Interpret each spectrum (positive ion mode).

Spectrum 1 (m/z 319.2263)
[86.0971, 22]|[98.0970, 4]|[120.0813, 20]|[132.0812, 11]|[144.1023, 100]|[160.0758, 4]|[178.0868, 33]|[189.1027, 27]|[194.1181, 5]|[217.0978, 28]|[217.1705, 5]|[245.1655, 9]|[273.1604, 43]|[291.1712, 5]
Fragments with one fitting formula: 86.0971 C5H12N+. Often a marker: 86.0971 (leucine or isoleucine immonium); isomers are possible. No formula scored well. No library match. Elutes at 10.7 min.

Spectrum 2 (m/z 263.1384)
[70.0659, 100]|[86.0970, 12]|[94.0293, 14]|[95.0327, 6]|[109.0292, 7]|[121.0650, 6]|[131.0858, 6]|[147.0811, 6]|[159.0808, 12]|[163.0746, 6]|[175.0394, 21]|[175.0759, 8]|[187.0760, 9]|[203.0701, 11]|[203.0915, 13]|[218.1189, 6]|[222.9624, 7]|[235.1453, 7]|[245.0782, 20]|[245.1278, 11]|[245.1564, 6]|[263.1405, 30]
Ion formula probably C14H19N2O3+. Elutes at 10.7 min.
Candidates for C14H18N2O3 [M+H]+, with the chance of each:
  Prolylyphenylalanine, O=C(O)C(Cc1ccccc1)NC(=O)C1CCCN1: 0.18
  other: 0.82
Peaks:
  263.1405 precursor
  235.1453 C13H19N2O2+ (CO lost)
  218.1189 C13H16NO2+ (CH3NO lost)
  187.0760 C12H11O2+ (C2H8N2O lost)
  175.0759 C11H11O2+ (C3H8N2O lost)
  175.0394 C10H7O3+ (C4H12N2 lost)
  159.0808 C11H11O+
  147.0811 C10H11O+
  131.0858 C10H11+
  121.0650 C8H9O+
  109.0292 C6H5O2+
  94.0293 C5H4NO+
  86.0970 C5H12N+
  70.0659 C4H8N+

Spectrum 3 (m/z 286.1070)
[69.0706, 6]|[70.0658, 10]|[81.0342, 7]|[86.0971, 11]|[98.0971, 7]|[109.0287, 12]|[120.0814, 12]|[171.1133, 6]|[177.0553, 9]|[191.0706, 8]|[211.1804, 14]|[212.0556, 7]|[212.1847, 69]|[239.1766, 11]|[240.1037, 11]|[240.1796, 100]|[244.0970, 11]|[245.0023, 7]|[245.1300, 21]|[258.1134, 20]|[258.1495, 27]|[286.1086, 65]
Ion formula probably C16H16NO4+. This ion alone may not settle the call. Much of the strong signal is not assigned to this ion. Elutes at 10.8 min.

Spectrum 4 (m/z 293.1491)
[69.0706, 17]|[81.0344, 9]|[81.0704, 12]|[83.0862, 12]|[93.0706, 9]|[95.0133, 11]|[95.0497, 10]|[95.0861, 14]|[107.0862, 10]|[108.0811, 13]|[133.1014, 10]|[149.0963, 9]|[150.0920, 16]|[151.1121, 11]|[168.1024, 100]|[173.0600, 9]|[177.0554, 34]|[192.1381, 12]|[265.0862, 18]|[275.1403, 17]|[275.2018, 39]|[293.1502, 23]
Ion formula probably C15H21N2O4+. Elutes at 10.7 min.
Peaks:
  293.1502 precursor
  275.1403 C15H19N2O3+ (H2O lost)
  177.0554 C10H9O3+
  173.0600 C11H9O2+
  168.1024 C9H14NO2+
  151.1121 C10H15O+
  150.0920 C9H12NO+
  149.0963 C10H13O+
  133.1014 C10H13+
  108.0811 C7H10N+
  107.0862 C8H11+
  95.0861 C7H11+
  95.0497 C6H7O+
  95.0133 C5H3O2+
  93.0706 C7H9+
  83.0862 C6H11+
  81.0704 C6H9+
  81.0344 C5H5O+
  69.0706 C5H9+

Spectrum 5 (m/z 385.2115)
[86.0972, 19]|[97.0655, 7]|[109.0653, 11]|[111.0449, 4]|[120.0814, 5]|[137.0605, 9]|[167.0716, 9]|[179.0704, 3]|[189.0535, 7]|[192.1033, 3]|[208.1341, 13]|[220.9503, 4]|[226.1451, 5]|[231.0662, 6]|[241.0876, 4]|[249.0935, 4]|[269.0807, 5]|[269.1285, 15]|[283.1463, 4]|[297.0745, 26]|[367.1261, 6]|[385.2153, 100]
Fragments with one fitting formula: 167.0716 C9H11O3+, 137.0605 C8H9O2+, 120.0814 C8H10N+, 111.0449 C6H7O2+, 109.0653 C7H9O+, 97.0655 C6H9O+, 86.0972 C5H12N+. Often a marker: 120.0814 (phenylalanine immonium), 86.0972 (leucine or isoleucine immonium); isomers are possible. No formula scored well. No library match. Elutes at 10.7 min.

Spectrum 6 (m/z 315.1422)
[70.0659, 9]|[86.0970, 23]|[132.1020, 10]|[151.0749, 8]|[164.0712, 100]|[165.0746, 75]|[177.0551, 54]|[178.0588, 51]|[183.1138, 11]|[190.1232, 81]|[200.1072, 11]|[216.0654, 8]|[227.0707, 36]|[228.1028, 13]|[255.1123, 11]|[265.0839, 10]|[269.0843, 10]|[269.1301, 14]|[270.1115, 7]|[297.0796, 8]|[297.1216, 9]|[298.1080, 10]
Fragments with one fitting formula: 86.0970 C5H12N+, 70.0659 C4H8N+. Often a marker: 86.0970 (leucine or isoleucine immonium); isomers are possible. No formula scored well. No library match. Elutes at 10.7 min.

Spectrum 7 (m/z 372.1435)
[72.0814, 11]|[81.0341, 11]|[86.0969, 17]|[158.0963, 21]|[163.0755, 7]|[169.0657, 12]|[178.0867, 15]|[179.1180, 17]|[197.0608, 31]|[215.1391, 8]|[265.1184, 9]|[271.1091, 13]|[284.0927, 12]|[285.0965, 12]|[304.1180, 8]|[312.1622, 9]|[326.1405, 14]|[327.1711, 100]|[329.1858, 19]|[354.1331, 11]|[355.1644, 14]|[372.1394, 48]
Precursor loses CH2O2 to 326.1405, C8H13NO5 to 169.0657. Fragments with one fitting formula: 86.0969 C5H12N+, 81.0341 C5H5O+, 72.0814 C4H10N+. Often a marker: 86.0969 (leucine or isoleucine immonium); isomers are possible. No formula scored well. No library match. Elutes at 10.8 min.

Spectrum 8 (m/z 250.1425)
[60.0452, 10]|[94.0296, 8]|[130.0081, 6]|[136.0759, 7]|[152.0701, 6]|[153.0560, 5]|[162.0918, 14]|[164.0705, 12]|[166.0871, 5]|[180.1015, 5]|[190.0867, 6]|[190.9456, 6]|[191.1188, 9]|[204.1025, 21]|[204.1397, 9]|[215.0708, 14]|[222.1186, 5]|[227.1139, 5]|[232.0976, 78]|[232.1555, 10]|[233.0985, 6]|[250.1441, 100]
Ion formula probably C14H20NO3+. A better scan would help confirm this. Elutes at 10.8 min.

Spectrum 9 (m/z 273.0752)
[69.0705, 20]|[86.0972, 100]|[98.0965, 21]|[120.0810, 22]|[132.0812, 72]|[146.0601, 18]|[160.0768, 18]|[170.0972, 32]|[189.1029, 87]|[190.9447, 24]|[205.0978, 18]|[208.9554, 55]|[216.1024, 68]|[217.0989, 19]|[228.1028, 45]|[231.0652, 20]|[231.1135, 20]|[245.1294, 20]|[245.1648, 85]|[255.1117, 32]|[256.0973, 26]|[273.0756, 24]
Precursor loses C2H2O to 231.0652. Fragments with one fitting formula: 120.0810 C8H10N+, 98.0965 C6H12N+, 86.0972 C5H12N+, 69.0705 C5H9+. Often a marker: 120.0810 (phenylalanine immonium), 86.0972 (leucine or isoleucine immonium); isomers are possible. No formula scored well. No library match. Elutes at 10.7 min.

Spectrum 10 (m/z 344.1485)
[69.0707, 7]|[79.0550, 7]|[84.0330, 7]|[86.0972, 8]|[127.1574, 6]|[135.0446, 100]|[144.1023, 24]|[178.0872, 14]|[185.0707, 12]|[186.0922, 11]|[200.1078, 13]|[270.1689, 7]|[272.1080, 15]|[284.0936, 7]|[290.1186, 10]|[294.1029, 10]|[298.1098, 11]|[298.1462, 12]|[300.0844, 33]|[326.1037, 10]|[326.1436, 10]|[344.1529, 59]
Precursor loses 3 H2O to 290.1186. Fragments with one fitting formula: 144.1023 C7H14NO2+, 86.0972 C5H12N+, 79.0550 C6H7+, 69.0707 C5H9+. No formula scored well. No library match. Elutes at 10.7 min.

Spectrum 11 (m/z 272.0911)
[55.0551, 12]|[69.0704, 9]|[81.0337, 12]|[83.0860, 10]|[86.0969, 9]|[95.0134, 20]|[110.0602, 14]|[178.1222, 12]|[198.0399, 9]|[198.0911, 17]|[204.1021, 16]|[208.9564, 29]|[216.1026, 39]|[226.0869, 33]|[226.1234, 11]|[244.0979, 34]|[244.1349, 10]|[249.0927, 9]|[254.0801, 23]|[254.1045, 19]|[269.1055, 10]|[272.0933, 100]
Ion formula probably C15H14NO4+. Elutes at 10.7 min.
Peaks:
  272.0933 precursor
  244.0979 C14H14NO3+ (CO lost)
  226.0869 C14H12NO2+ (CH2O2 lost)
  216.1026 C13H14NO2+ (C2O2 lost)
  110.0602 C6H8NO+
  95.0134 C5H3O2+
  81.0337 C5H5O+
  69.0704 C5H9+
  55.0551 C4H7+

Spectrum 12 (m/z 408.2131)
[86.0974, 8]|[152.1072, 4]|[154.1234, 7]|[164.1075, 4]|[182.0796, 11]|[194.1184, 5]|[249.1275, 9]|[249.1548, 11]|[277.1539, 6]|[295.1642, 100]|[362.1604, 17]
Fragments with one fitting formula: 154.1234 C9H16NO+, 86.0974 C5H12N+. No formula scored well. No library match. Elutes at 10.8 min.

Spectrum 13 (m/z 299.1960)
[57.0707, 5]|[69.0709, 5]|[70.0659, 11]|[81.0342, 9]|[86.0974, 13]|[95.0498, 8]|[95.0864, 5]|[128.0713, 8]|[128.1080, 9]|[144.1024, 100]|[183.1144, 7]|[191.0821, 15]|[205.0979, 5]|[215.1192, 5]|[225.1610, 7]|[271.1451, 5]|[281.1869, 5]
Ion formula probably C15H27N2O4+. This ion alone may not settle the call. Elutes at 10.7 min.
Peaks:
  281.1869 C15H25N2O3+ (H2O lost)
  225.1610 C12H21N2O2+ (C3H6O2 lost)
  215.1192 C13H15N2O+ (C2H12O3 lost)
  183.1144 C9H15N2O2+
  144.1024 C7H14NO2+
  128.1080 C7H14NO+
  128.0713 C6H10NO2+
  95.0864 C7H11+
  95.0498 C6H7O+
  86.0974 C5H12N+
  81.0342 C5H5O+
  70.0659 C4H8N+
  69.0709 C5H9+
  57.0707 C4H9+

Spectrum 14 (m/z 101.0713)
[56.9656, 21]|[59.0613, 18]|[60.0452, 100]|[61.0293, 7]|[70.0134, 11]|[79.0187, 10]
Ion formula probably C4H9N2O+. Elutes at 10.8 min.
Peaks:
  60.0452 C2H6NO+ (C2H3N lost)
  59.0613 C2H7N2+ (C2H2O lost)

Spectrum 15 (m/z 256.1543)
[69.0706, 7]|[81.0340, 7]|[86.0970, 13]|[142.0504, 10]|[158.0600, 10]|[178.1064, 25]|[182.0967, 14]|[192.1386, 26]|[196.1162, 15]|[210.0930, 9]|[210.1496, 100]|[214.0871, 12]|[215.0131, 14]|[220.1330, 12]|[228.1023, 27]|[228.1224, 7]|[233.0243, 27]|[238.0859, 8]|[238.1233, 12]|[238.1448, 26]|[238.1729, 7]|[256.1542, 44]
Ion formula probably C13H22NO4+. Elutes at 10.7 min.
Peaks:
  256.1542 precursor
  238.1448 C13H20NO3+ (H2O lost)
  210.1496 C12H20NO2+ (CH2O2 lost)
  192.1386 C12H18NO+ (CH2O2 + H2O lost)
  158.0600 C10H8NO+ (C3H14O3 lost)
  142.0504 C6H8NO3+
  86.0970 C5H12N+
  81.0340 C5H5O+
  69.0706 C5H9+

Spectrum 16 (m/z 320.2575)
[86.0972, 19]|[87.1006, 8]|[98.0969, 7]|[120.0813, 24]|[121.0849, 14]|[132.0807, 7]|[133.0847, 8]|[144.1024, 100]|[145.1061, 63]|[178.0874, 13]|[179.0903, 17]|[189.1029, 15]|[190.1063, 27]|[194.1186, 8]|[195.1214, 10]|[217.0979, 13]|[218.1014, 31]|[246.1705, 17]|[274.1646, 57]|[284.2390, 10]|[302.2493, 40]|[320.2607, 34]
Ion C20H34NO2+, likely [M+H]+ of C20H33NO2; structure open. Much of the strong signal is not assigned to this ion. Elutes at 10.7 min.

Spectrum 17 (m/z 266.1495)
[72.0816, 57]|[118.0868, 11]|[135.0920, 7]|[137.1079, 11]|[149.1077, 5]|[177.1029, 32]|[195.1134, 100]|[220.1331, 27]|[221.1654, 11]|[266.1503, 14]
Precursor loses C5H7NO3 to 137.1079. Tentative formulas, best first: C13H20N3O3+ 0.56. Assuming C13H20N3O3+: main product ions: 195.1134 C10H15N2O2+, 177.1029 C10H13N2O+, 149.1077 C9H13N2+, 137.1079 C8H13N2+, 135.0920 C8H11N2+, 118.0868 C5H12NO2+, 72.0816 C4H10N+. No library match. Elutes at 10.8 min.

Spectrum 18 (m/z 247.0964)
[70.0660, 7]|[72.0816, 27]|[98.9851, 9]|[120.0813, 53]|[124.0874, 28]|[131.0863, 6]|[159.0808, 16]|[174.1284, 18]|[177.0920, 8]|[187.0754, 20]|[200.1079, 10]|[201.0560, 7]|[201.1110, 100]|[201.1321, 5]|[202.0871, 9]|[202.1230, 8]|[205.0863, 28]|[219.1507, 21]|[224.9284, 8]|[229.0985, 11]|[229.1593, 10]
Precursor loses C2H2O to 205.0863, C2H4O2 to 187.0754. Fragments with one fitting formula: 131.0863 C10H11+, 124.0874 C6H10N3+, 72.0816 C4H10N+, 70.0660 C4H8N+. No formula scored well. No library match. Elutes at 10.7 min.

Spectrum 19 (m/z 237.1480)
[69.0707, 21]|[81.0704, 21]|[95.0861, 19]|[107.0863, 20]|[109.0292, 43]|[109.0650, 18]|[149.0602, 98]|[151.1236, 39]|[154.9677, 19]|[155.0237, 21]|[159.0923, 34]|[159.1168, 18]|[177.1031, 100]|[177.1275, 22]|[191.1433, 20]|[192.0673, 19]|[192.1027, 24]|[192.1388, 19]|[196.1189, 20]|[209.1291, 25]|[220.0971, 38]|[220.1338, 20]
Precursor loses CH2O2 to 191.1433, C2H4O2 to 177.1275. Fragments with one fitting formula: 109.0650 C7H9O+, 109.0292 C6H5O2+, 107.0863 C8H11+, 95.0861 C7H11+, 81.0704 C6H9+, 69.0707 C5H9+. No formula scored well. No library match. Elutes at 10.8 min.

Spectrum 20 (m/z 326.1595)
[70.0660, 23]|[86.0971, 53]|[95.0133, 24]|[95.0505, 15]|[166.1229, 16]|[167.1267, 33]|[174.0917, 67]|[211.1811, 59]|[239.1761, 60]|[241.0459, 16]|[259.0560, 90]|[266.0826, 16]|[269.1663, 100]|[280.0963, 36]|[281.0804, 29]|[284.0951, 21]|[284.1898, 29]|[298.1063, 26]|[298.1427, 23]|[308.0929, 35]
Ion formula probably C16H24NO6+. This ion alone may not settle the call. Much of the strong signal is not assigned to this ion. Elutes at 10.7 min.

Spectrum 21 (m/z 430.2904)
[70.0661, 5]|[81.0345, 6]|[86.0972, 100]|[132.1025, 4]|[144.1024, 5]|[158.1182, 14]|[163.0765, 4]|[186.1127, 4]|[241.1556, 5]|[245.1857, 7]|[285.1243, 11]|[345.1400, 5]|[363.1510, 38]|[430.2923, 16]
Ion C21H40N3O6+, likely [M+H]+ of C21H39N3O6; structure open. This ion alone may not settle the call. Elutes at 10.7 min.
Peaks:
  430.2923 precursor
  241.1556 C12H21N2O3+
  186.1127 C9H16NO3+
  163.0765 C10H11O2+
  158.1182 C8H16NO2+
  144.1024 C7H14NO2+
  132.1025 C6H14NO2+
  86.0972 C5H12N+
  81.0345 C5H5O+
  70.0661 C4H8N+

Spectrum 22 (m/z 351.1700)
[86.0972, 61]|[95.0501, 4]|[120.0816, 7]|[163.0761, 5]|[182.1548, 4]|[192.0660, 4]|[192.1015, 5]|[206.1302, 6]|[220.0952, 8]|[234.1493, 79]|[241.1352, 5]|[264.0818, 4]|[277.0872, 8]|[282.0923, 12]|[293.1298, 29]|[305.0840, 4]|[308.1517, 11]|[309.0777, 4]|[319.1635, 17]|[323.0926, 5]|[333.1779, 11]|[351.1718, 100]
Tentative formulas, best first: C21H23N2O3+ 0.57. The first would be C21H22N2O3 as [M+H]+. Assuming C21H23N2O3+: fragments: 293.1298 C18H17N2O2+, 277.0872 C18H13O3+, 241.1352 C15H17N2O+, 192.0660 C10H10NO3+, 163.0761 C10H11O2+, 120.0816 C8H10N+, 95.0501 C6H7O+, 86.0972 C5H12N+. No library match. Elutes at 10.7 min.

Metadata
Source given for the study: cereal vinegar sediment (food)
Mass spectrometer: Q Exactive HF-X
Material: cereal vinegar sediment
Extract: 80% methanol
Method: positive mode, HSS T3, Q Exactive HF-X
Study: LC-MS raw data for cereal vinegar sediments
Tags: cereal vinegar sediment, LC-MS
Repository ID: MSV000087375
